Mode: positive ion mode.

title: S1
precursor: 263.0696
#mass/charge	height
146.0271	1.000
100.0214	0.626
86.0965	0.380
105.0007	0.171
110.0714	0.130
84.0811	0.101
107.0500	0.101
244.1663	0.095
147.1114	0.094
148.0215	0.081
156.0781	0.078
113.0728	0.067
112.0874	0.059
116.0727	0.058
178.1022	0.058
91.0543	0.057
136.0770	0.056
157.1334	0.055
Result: Tentative composition C9H15N2O5S+. This spectrum alone may not be enough to confirm it. Estimated probability 0.58. Retention 1.3 min.
Annotated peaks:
- 148.0215: C8H6NS+
- 146.0271: C5H8NO2S+
- 107.0500: C7H7O+
- 105.0007: C3H5O2S+
- 100.0214: C4H6NS+
- 91.0543: C7H7+
- 86.0965: C5H12N+
- 84.0811: C5H10N+

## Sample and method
Source given for the study: multiple bacteria species
Acquired on: maXis
Study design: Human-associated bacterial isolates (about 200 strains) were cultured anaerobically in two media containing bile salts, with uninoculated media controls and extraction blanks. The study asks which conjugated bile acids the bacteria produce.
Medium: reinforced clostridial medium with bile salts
Material: bacterial culture
Extract: methanol
Method: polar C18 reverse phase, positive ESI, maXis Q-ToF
Time: 72 h anaerobic incubation
Strain: Acidaminococcus sp. D21
Study: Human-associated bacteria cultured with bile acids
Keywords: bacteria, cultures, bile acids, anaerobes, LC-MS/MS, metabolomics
